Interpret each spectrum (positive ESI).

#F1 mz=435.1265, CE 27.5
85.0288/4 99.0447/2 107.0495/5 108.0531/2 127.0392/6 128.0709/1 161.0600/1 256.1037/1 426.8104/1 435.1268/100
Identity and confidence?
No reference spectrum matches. No formula scored well. Fragments with one fitting formula: 128.0709 C6H10NO2+, 127.0392 C6H7O3+, 107.0495 C7H7O+, 99.0447 C5H7O2+, 85.0288 C4H5O2+.

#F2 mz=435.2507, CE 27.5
67.0552/48 [C5H7+] 69.0709/30 [C5H9+] 81.0706/79 [C6H9+] 95.0862/81 [C7H11+] 98.9847/100 [H4O4P+] 109.1017/39 [C8H13+] 155.0105/89 [C3H8O5P+] 245.2263/21 [C18H29+] 263.2367/82 [C18H31O+] 337.2749/58 [C21H37O3+ (H3PO4 lost)]
Annotation?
Tentatively the lipid LPA 18:2 (C21H39O7P, [M+H]+).

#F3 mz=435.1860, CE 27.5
79.0549/18 [C6H7+] 81.0706/66 [C6H9+] 85.0655/49 [C5H9O+] 109.0288/12 [C6H5O2+] 125.0599/100 [C7H9O2+] 127.0393/12 [C6H7O3+] 153.0546/78 [C8H9O3+] 171.0651/27 [C8H11O4+] 297.0968/20 315.1069/32 [C14H19O8+]
What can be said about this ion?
Tentative composition C19H31O11+.

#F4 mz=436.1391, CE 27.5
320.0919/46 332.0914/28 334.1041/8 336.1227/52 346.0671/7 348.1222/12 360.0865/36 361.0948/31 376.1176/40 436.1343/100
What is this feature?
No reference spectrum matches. Ranked ion formulas (unconfirmed): C16H26N3O9S+ (84% of fragment height). Neutral losses: C2H4O2 to 376.1176.

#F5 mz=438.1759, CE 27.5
178.0863/100 [C10H12NO2+] 438.1760/28 [C21H28NO9+ precursor]
What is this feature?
Tentative composition C21H28NO9+.

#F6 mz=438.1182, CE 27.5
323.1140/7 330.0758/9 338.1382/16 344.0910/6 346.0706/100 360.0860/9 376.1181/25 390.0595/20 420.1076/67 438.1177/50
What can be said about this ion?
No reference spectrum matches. Ranked ion formulas (unconfirmed): C23H20NO8+ (93% of fragment height). Under C23H20NO8+: fragments: 420.1076 C23H18NO7+, 390.0595 C21H12NO7+, 376.1181 C22H18NO5+, 360.0860 C21H14NO5+, 346.0706 C20H12NO5+, 344.0910 C21H14NO4+, 338.1382 C20H20NO4+, 330.0758 C20H12NO4+. Neutral losses: H2O to 420.1076.

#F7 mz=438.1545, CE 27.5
193.0858/6 [C11H13O3+] 211.0961/6 [C11H15O4+] 239.0948/4 253.1092/15 [C16H15NO2+•] 280.0968/23 [C17H14NO3+] 281.1047/42 [C17H15NO3+•] 322.1040/3 392.1125/10 [C22H18NO6+ (C2H6O lost)] 394.1303/4 [C22H20NO6+ (C2H4O lost)] 438.1570/100 [C24H24NO7+ precursor]
What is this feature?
Tentative composition C24H24NO7+.

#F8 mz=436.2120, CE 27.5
292.0973/10 [C18H14NO3+] 306.0766/4 320.0913/16 [C19H14NO4+] 321.0992/31 [C19H15NO4+•] 322.1062/5 323.1146/7 336.1230/100 [C20H18NO4+] 337.1272/3 338.1366/20 436.2135/68 [C26H30NO5+ precursor]
Best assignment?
[M+H]+ of C26H29NO5; a weak lead is COc1ccc2c(c1OC)C(CC(=O)CC(C)C)N1CCc3cc4c(cc3C1=C2)OCO4 or something close to it.
Ranked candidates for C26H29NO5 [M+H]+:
  COc1ccc2c(c1OC)C(CC(=O)CC(C)C)N1CCc3cc4c(cc3C1=C2)OCO4 (0.38)
  something else (0.62)

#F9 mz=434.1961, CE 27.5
132.0656/9 [C5H10NO3+] 320.0922/9 [C19H14NO4+] 321.0994/5 [C19H15NO4+•] 335.1151/9 [C20H17NO4+•] 348.0860/16 [C20H14NO5+ (C6H14 lost)] 362.1015/20 [C21H16NO5+ (C5H12 lost)] 374.1758/5 [C24H24NO3+ (C2H4O2 lost)] 376.1160/13 402.1701/9 [C25H24NO4+ (CH4O lost)] 434.1965/100 [C26H28NO5+ precursor]
What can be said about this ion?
Ion C26H28NO5+, likely [M]+ of C26H28NO5; structure open.

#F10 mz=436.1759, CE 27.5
188.0831/14 [C12H12O2+•] 203.1066/23 [C13H15O2+] 204.0658/37 [C11H10NO3+] 206.0811/7 [C11H12NO3+] 320.0918/47 [C19H14NO4+] 321.0999/10 [C19H15NO4+•] 324.1231/5 [C19H18NO4+] 336.1229/50 [C20H18NO4+] 338.1363/7 436.1756/100 [C25H26NO6+ precursor]
Which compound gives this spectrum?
Tentative composition C25H26NO6+.
Ranked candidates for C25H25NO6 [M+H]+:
  COc1ccc2c(c1)c(C=C1Oc3c(ccc(OCC(=O)OC(C)C)c3C)C1=O)cn2C (0.15)
  CCn1cc(C=C2Oc3cc(OCC(=O)OC(C)C)ccc3C2=O)c2cc(OC)ccc21 (0.08)
  CC(C)(C)OC(=O)N1CCCC1C(=O)Oc1ccc2c(-c3ccccc3)cc(=O)oc2c1 (0.03)
  something else (0.74)

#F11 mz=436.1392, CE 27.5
320.0916/27 [C19H14NO4+] 321.0992/9 [C19H15NO4+•] 336.1231/14 [C20H18NO4+] 338.1369/7 348.0870/15 [C20H14NO5+ (C4H8O2 lost)] 360.1228/6 [C22H18NO4+ (C2H4O3 lost)] 362.1021/42 [C21H16NO5+ (C3H6O2 lost)] 404.1133/9 [C23H18NO6+ (CH4O lost)] 406.0918/9 [C22H16NO7+ (C2H6 lost)] 436.1377/100 [C24H22NO7+ precursor]
What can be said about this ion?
Ion C24H22NO7+, likely [M+H]+ of C24H21NO7; structure open.

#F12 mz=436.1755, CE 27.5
157.0648/44 [C11H9O+] 177.0910/20 [C11H13O2+] 187.0756/15 [C12H11O2+] 205.0861/40 [C12H13O3+] 220.0968/36 [C12H14NO3+] 222.1126/13 [C12H16NO3+] 233.0807/9 [C13H13O4+] 320.0916/19 [C19H14NO4+] 336.1228/12 [C20H18NO4+] 436.1758/100 [C25H26NO6+ precursor]
Annotation?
Ion C25H26NO6+, likely [M+H]+ of C25H25NO6; structure open.

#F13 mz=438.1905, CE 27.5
114.0918/14 [C6H12NO+] 149.0600/12 [C9H9O2+] 176.0705/100 [C10H10NO2+] 178.0861/10 [C10H12NO2+] 202.0983/11 [C13H14O2+•] 217.1229/8 [C14H17O2+] 245.1171/27 [C15H17O3+] 338.1382/14 [C20H20NO4+] 352.1531/8 [C21H22NO4+ (C4H6O2 lost)] 438.1917/87 [C25H28NO6+ precursor]
Which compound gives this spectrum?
Tentative composition C25H28NO6+.

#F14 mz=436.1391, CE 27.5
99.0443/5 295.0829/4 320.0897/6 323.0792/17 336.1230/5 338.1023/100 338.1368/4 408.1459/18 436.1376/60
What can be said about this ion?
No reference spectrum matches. Ranked ion formulas (unconfirmed): C19H27NNaO7S+ (94% of fragment height). Neutral losses: CO to 408.1459.

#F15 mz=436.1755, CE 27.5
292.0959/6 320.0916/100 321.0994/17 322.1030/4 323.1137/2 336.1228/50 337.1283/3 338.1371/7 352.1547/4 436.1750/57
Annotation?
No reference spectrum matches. Ranked ion formulas (unconfirmed): C17H30N3O8S+ (100% of fragment height).

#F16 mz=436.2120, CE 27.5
292.0966/8 [C18H14NO3+] 306.0763/3 320.0916/13 [C19H14NO4+] 321.0995/30 [C19H15NO4+•] 336.1230/100 [C20H18NO4+] 338.1375/2
Best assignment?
[M+H]+ of C26H29NO5; a weak lead is COc1ccc2c(c1OC)C(CC(=O)CC(C)C)N1CCc3cc4c(cc3C1=C2)OCO4 or something close to it.
Ranked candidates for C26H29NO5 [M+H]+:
  COc1ccc2c(c1OC)C(CC(=O)CC(C)C)N1CCc3cc4c(cc3C1=C2)OCO4 (0.38)
  something else (0.62)

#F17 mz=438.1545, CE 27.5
193.0858/6 [C11H13O3+] 211.0961/6 [C11H15O4+] 239.0948/4 253.1092/15 [C16H15NO2+•] 280.0968/23 [C17H14NO3+] 281.1047/42 [C17H15NO3+•] 322.1040/3 392.1125/10 [C22H18NO6+ (C2H6O lost)] 394.1303/4 [C22H20NO6+ (C2H4O lost)] 438.1570/100 [C24H24NO7+ precursor]
Which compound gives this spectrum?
Tentative composition C24H24NO7+.

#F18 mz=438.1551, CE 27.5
307.0837/13 [C18H13NO4+•] 322.1073/100 [C19H16NO4+] 438.1541/23 [C24H24NO7+ precursor]
Best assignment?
Tentative composition C24H24NO7+.
Ranked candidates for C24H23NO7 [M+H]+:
  COC(=O)CCc1ccc(C(OC)=C2C(=O)N(C(C)=O)c3cc(C(=O)OC)ccc32)cc1 (0.10)
  something else (0.90)

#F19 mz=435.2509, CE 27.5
67.0551/71 [C5H7+] 81.0707/93 [C6H9+] 83.0861/34 [C6H11+] 93.0704/41 [C7H9+] 95.0861/100 [C7H11+] 98.9847/99 [H4O4P+] 109.1017/46 [C8H13+] 155.0104/96 [C3H8O5P+] 263.2365/84 [C18H31O+] 337.2744/83 [C21H37O3+ (H3PO4 lost)]
Which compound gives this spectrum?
Tentatively the lipid LPA 18:2 (C21H39O7P, [M+H]+).

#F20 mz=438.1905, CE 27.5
114.0918/14 [C6H12NO+] 149.0600/12 [C9H9O2+] 176.0705/100 [C10H10NO2+] 178.0861/10 [C10H12NO2+] 202.0983/11 [C13H14O2+•] 217.1229/8 [C14H17O2+] 245.1171/27 [C15H17O3+] 338.1382/14 [C20H20NO4+] 352.1531/8 [C21H22NO4+ (C4H6O2 lost)] 438.1917/87 [C25H28NO6+ precursor]
What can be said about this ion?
Tentative composition C25H28NO6+.

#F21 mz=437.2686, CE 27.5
69.0707/89 [C5H9+] 81.0706/64 [C6H9+] 93.0706/30 [C7H9+] 109.1017/38 [C8H13+] 353.1743/31 [C22H25O4+ (C6H12 lost)] 354.1752/42 355.1904/25 [C22H27O4+ (C6H10 lost)] 381.2058/53 [C24H29O4+ (C4H8 lost)] 396.2184/31 437.2685/100 [C28H37O4+ precursor]
Which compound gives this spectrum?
Tentative composition C28H37O4+.

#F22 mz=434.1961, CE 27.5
320.0909/8 [C19H14NO4+] 335.1134/5 336.2629/4 348.0865/15 [C20H14NO5+ (C6H14 lost)] 362.1021/24 [C21H16NO5+ (C5H12 lost)] 374.1750/5 [C24H24NO3+ (C2H4O2 lost)] 376.1169/14 [C22H18NO5+ (C4H10 lost)] 402.1694/8 [C25H24NO4+ (CH4O lost)] 404.1483/5 [C24H22NO5+ (C2H6 lost)] 434.1963/100 [C26H28NO5+ precursor]
What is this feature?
Ion C26H28NO5+, likely [M]+ of C26H28NO5; structure open.

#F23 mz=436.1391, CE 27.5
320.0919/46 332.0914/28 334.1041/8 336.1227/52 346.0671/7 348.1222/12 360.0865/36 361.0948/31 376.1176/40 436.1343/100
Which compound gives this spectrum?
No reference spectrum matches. Ranked ion formulas (unconfirmed): C16H26N3O9S+ (84% of fragment height). Neutral losses: C2H4O2 to 376.1176.

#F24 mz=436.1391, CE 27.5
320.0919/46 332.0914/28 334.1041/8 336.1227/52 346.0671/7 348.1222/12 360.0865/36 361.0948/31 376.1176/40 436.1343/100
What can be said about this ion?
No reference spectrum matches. Ranked ion formulas (unconfirmed): C16H26N3O9S+ (84% of fragment height). Neutral losses: C2H4O2 to 376.1176.

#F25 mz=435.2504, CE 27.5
67.0551/54 [C5H7+] 69.0707/33 [C5H9+] 81.0706/66 [C6H9+] 95.0861/83 [C7H11+] 98.9846/100 [H4O4P+] 109.1018/46 [C8H13+] 155.0104/98 [C3H8O5P+] 245.2266/34 [C18H29+] 263.2365/73 [C18H31O+] 337.2731/79 [C21H37O3+ (H3PO4 lost)]
What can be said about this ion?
Tentatively the lipid LPA 18:2 (C21H39O7P, [M+H]+).

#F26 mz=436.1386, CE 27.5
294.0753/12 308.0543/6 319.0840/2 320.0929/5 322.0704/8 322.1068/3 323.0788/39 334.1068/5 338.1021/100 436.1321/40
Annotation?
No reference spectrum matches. Ranked ion formulas (unconfirmed): C24H22NO7+ (97% of fragment height); C16H26N3O9S+ (100% of fragment height). Under C24H22NO7+: peaks explained: 338.1021 C19H16NO5+, 334.1068 C20H16NO4+, 322.0704 C18H12NO5+, 320.0929 C19H14NO4+, 308.0543 C17H10NO5+, 294.0753 C17H12NO4+.

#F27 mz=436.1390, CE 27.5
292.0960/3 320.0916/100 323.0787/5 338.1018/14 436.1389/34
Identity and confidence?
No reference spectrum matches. Ranked ion formulas (unconfirmed): C24H22NO7+ (100% of fragment height). Under C24H22NO7+: fragments: 338.1018 C19H16NO5+, 320.0916 C19H14NO4+.

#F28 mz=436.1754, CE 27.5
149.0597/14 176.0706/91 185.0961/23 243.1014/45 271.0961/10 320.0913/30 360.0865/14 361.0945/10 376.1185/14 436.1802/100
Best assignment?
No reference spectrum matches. Ranked ion formulas (unconfirmed): C25H26NO6+ (89% of fragment height); C17H30N3O8S+ (98% of fragment height). If right, neutral C25H25NO6, [M+H]+. Under C25H26NO6+: assigned ions: 376.1185 C22H18NO5+, 320.0913 C19H14NO4+, 271.0961 C16H15O4+, 243.1014 C15H15O3+, 185.0961 C13H13O+, 176.0706 C10H10NO2+, 149.0597 C9H9O2+.

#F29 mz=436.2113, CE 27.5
67.0550/2 104.1070/2 294.1118/20 [C18H16NO3+] 306.1129/4 [C19H16NO3+] 308.0914/9 [C18H14NO4+] 322.1070/20 [C19H16NO4+] 323.1153/55 [C19H17NO4+•] 334.1087/5 [C20H16NO4+] 338.1383/100 [C20H20NO4+ (C6H10O lost)] 436.2122/81 [C26H30NO5+ precursor]
Best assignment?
Tentative composition C26H30NO5+.

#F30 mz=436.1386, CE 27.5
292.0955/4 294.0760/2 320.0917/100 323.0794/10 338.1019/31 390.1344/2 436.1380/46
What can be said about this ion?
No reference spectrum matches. Ranked ion formulas (unconfirmed): C24H22NO7+ (92% of fragment height); C16H26N3O9S+ (96% of fragment height). Under C24H22NO7+: fragments: 338.1019 C19H16NO5+, 320.0917 C19H14NO4+.

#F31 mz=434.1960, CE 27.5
242.2475/5 320.0923/8 [C19H14NO4+] 321.0999/5 [C19H15NO4+•] 335.1143/9 [C20H17NO4+•] 348.0864/14 [C20H14NO5+ (C6H14 lost)] 362.1017/20 [C21H16NO5+ (C5H12 lost)] 374.1732/5 376.1163/13 402.1703/10 [C25H24NO4+ (CH4O lost)] 434.1961/100 [C26H28NO5+ precursor]
Annotation?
Ion C26H28NO5+, likely [M]+ of C26H28NO5; structure open.

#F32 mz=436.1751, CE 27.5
89.0604/9 155.0703/7 [C8H11O3+] 172.0393/5 [C10H6NO2+] 190.0499/100 [C10H8NO3+] 218.0451/7 [C11H8NO4+] 335.1878/10 338.1021/5 [C19H16NO5+ (C6H10O lost)] 353.1993/5 418.1636/18 [C25H24NO5+ (H2O lost)] 436.1729/36 [C25H26NO6+ precursor]
Best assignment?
Tentative composition C25H26NO6+.

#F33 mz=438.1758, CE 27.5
178.0862/100 [C10H12NO2+] 438.1749/6 [C21H28NO9+ precursor]
What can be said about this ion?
Tentative composition C21H28NO9+.

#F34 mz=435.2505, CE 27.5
67.0552/54 [C5H7+] 69.0707/26 [C5H9+] 81.0706/76 [C6H9+] 95.0860/76 [C7H11+] 98.9847/100 [H4O4P+] 109.1016/41 [C8H13+] 155.0104/91 [C3H8O5P+] 263.2372/89 [C18H31O+] 337.2735/68 [C21H37O3+ (H3PO4 lost)] 417.2407/23 [C21H38O6P+ (H2O lost)]
What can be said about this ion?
Tentatively the lipid LPA 18:2 (C21H39O7P, [M+H]+).

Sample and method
Study organism: Coptis chinensis
Mass spectrometer: Q Exactive
Dataset: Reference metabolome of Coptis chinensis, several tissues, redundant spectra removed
